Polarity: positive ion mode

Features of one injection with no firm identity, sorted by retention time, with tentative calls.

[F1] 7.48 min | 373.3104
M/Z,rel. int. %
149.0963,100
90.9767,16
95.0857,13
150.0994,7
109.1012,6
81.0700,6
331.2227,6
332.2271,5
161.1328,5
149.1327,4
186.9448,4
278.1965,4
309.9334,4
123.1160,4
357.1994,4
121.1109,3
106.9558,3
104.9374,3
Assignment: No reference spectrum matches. Tentative formulas, best first: C25H41O2+ (48% of fragment height). Under C25H41O2+: assigned ions: 161.1328 C12H17+, 149.1327 C11H17+, 149.0963 C10H13O+, 109.1012 C8H13+, 95.0857 C7H11+, 81.0700 C6H9+.

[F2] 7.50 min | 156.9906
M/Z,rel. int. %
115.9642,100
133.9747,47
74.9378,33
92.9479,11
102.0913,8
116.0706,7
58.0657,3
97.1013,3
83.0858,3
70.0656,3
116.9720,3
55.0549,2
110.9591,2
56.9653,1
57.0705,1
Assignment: Reads as inorganic or metal-containing ion.

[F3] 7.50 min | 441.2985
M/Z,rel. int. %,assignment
151.0757,100,C9H11O2+
441.2973,97,C26H42NaO4+ (precursor)
149.0964,73,C10H13O+
109.1015,42,C8H13+
95.0856,30,C7H11+
107.0856,24,C8H11+
121.1011,22,C9H13+
135.1171,21,C10H15+
191.1069,19,C12H15O2+
81.0700,18,C6H9+
123.1177,14,C9H15+
161.1329,12,C12H17+
90.9766,11,
133.1012,10,C10H13+
149.1326,10,C11H17+
152.0797,9,
189.1638,8,C14H21+
119.0857,8,C9H11+
Assignment: Likely formula C26H42O4 ([M+Na]+, ion C26H42NaO4+). A better scan would help confirm this.
Structure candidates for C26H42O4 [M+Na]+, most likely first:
  Maxacalcitol, C=C1C(=CC=C2CCCC3(C)C2CCC3C(C)OCCC(C)(C)O)CC(O)CC1O, p=0.32
  CCC1C(=O)C2C3CCC(C(C)CCC(=O)O)C3(C)CCC2C2(C)CCC(O)CC12, p=0.08
  CC(CCCC(C)(C)O)C1CCC2C(=CC=C3CC(O)CC(O)C3=O)CCCC21C, p=0.05
  something else, p=0.55

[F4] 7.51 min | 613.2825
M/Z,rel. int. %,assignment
462.2666,100,
337.2529,41,
126.0219,40,C2H8NO3S+
480.2762,25,
498.2879,24,
319.2428,24,
209.1325,11,
463.2713,10,
208.0645,8,C7H14NO4S+
227.1787,6,C17H23+
155.9055,6,
223.1501,6,
592.3924,5,
261.9120,5,
159.1161,5,C12H15+
171.1183,5,
453.9631,5,
51.9564,4,
Assignment: Tentatively 3-Sulfocholyltaurine, CC(CCC(=O)NCCS(=O)(=O)O)C1CCC2C3C(O)CC4CC(OS(=O)(=O)O)CCC4(C)C3CC(O)C12C or a related isomer (C26H45NO10S2, [M+NH4]+). Likely class: Steroids and steroid derivatives.
Structure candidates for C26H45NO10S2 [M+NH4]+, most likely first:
  3-Sulfocholyltaurine, CC(CCC(=O)NCCS(=O)(=O)O)C1CCC2C3C(O)CC4CC(OS(=O)(=O)O)CCC4(C)C3CC(O)C12C, p=0.28
  CC(CCC(=O)NCCS(=O)(=O)O)C1CCC2C3C(OS(=O)(=O)O)CC4CC(O)CCC4(C)C3CC(O)C12C, p=0.14
  CC(CCC(=O)NCCS(=O)(=O)O)C1CCC2C3C(O)CC4CC(O)CCC4(C)C3CC(OS(=O)(=O)O)C12C (in silico), p=0.03
  something else, p=0.55

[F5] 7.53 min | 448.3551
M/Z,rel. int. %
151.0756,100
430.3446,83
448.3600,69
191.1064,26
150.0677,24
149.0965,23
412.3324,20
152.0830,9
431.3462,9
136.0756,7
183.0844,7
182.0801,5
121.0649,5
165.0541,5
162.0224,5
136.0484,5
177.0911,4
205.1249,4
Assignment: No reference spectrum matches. Tentative formulas, best first: C24H51NO4P+ (75% of fragment height); C26H46N3O3+ (75% of fragment height). Precursor loses H2O to 430.3446, 2 H2O to 412.3324. Low-mass fragments fit 149.0965 C10H13O+.

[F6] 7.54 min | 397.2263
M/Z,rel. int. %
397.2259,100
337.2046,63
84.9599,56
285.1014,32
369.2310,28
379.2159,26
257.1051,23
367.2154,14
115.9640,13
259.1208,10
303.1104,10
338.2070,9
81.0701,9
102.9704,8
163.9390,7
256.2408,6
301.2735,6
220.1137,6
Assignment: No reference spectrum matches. Tentative formulas, best first: C19H39ClO4P+ (72% of fragment height). Precursor loses H2O to 379.2159, CO to 369.2310, CH2O to 367.2154, C2H4O2 to 337.2046. Low-mass fragments fit 81.0701 C6H9+.

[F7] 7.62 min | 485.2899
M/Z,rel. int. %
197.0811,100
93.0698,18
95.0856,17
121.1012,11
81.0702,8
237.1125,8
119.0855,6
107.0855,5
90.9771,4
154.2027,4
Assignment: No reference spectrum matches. Tentative formulas, best first: C29H41O6+ (89% of fragment height). If right, neutral C29H40O6, [M+H]+. Under C29H41O6+: assigned ions: 237.1125 C13H17O4+, 197.0811 C10H13O4+, 121.1012 C9H13+, 119.0855 C9H11+, 107.0855 C8H11+, 95.0856 C7H11+, 93.0698 C7H9+, 81.0702 C6H9+.

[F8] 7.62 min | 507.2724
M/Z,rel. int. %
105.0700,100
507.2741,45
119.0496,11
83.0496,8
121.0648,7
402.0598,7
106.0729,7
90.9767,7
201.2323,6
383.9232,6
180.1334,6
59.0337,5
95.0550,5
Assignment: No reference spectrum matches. No formula scored well. Low-mass fragments fit 105.0700 C8H9+, 83.0496 C5H7O+.
